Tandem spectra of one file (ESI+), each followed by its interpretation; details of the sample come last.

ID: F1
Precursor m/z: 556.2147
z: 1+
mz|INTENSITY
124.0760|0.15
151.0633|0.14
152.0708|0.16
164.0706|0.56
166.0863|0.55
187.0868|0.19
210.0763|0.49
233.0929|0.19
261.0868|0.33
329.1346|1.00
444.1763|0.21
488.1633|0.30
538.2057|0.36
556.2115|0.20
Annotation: Neutral losses: H2O to 538.2057. Small ions: 152.0708 C8H10NO2+, 124.0760 C7H10NO+. Retention 72 s.

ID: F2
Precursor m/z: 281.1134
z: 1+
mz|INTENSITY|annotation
120.0813|0.08|C8H10N+
164.1074|0.08|C10H14NO+
217.1005|0.09|
218.0811|0.05|C12H12NO3+ loss of CH5NO2
219.1137|0.07|C12H15N2O2+ loss of CH2O3
221.0925|0.05|C11H13N2O3+ loss of C2H4O2
235.1116|0.11|
237.1245|0.05|C12H17N2O3+ loss of CO2
245.0938|0.13|C13H13N2O3+ loss of 2 H2O
245.1300|0.17|
263.1035|0.41|C13H15N2O4+ loss of H2O
263.1393|0.28|
264.0877|0.06|C13H14NO5+ loss of NH3
281.1146|1.00|precursor
Annotation: Ion C13H17N2O5+, likely [M+H]+ of C13H16N2O5; structure open. Confidence 0.84. Retention 72 s.

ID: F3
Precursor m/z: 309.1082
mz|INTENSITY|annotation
111.0446|0.05|C6H7O2+
117.0553|0.05|C5H9O3+
124.1124|0.19|C8H14N+
144.0657|0.18|C6H10NO3+
220.0975|0.06|C12H14NO3+ loss of C2H3NO3
245.0915|0.07|
263.1037|0.11|C13H15N2O4+ loss of CH2O2
264.1084|0.05|
273.0872|0.16|C14H13N2O4+ loss of 2 H2O
291.0980|0.46|C14H15N2O5+ loss of H2O
291.1342|0.25|
292.0824|0.10|C14H14NO6+ loss of NH3
292.1189|0.06|
309.1092|1.00|precursor
Annotation: Ion C14H17N2O6+, likely [M+H]+ of C14H16N2O6; structure open. Confidence 0.84. Retention 72 s.

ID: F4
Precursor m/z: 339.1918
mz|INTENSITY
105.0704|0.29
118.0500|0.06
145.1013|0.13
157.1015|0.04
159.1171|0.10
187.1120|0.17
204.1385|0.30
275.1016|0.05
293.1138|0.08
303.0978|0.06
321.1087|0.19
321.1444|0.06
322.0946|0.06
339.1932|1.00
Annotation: Small ions: 159.1171 C12H15+, 157.1015 C12H13+, 118.0500 C4H8NO3+, 105.0704 C8H9+. Retention 73 s.

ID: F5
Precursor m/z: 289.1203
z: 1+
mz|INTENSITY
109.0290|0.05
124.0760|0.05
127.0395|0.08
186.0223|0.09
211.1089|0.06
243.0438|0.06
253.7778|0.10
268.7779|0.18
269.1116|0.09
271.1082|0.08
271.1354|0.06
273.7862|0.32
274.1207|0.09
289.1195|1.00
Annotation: Small ions: 127.0395 C6H7O3+, 124.0760 C7H10NO+, 109.0290 C6H5O2+. Retention 74 s.

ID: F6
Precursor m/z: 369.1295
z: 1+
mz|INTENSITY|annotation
234.1129|0.15|C13H16NO3+
259.0989|0.15|
288.0883|0.15|C15H14NO5+ loss of CH7NO3
291.0960|0.15|C11H17NO8+•
305.1126|0.33|C12H19NO8+•
306.0995|0.29|C15H16NO6+ loss of CH5NO2
307.1296|0.16|C15H19N2O5+ loss of CH2O3
323.1235|0.30|
333.1065|0.39|
334.0905|0.31|
351.0770|0.15|
351.1172|1.00|
352.1026|0.46|
369.1292|0.77|precursor
Annotation: Ion formula C16H21N2O8+; adduct and structure open. A better scan would help confirm this. Confidence 0.92. Retention 76 s.

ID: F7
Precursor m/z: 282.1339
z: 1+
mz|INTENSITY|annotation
149.0961|0.07|C10H13O+
151.0755|0.07|C9H11O2+
152.0573|0.16|
154.0501|0.08|C7H8NO3+
178.0863|0.13|C10H12NO2+
194.1173|0.09|C11H16NO2+ loss of C3H4O3
218.0819|0.05|C12H12NO3+ loss of C2H8O2
224.0922|0.09|C11H14NO4+ loss of C3H6O
236.1289|0.21|C13H18NO3+ loss of CH2O2
264.0870|0.11|
264.1249|0.10|C14H18NO4+ loss of H2O
264.1613|0.07|
265.1186|0.08|
282.1345|1.00|precursor
Annotation: Ion C14H20NO5+, likely [M+H]+ of C14H19NO5; structure open. Confidence 0.90. Retention 77 s.

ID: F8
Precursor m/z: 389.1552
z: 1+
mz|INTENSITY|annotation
86.0972|0.04|C5H12N+
197.0925|0.13|C9H13N2O3+
226.1318|0.05|
241.0829|0.05|C10H13N2O5+
268.1063|0.05|
270.1224|0.07|C12H18N2O5+•
283.0937|0.06|C12H15N2O6+
283.1292|0.07|C13H19N2O5+
285.1460|0.05|C13H21N2O5+
296.1008|0.05|
314.1114|0.06|
329.1348|0.62|C14H21N2O7+ loss of C2H4O2
354.0866|0.04|
389.1566|1.00|precursor
Annotation: Ion C16H25N2O9+, likely [M+H]+ of C16H24N2O9; structure open. Class: Carboxylic acids and derivatives. Confidence 0.77. Retention 77 s.

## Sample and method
Source given for the study: environmental samples
Mass spectrometer: Q Exactive
Preparation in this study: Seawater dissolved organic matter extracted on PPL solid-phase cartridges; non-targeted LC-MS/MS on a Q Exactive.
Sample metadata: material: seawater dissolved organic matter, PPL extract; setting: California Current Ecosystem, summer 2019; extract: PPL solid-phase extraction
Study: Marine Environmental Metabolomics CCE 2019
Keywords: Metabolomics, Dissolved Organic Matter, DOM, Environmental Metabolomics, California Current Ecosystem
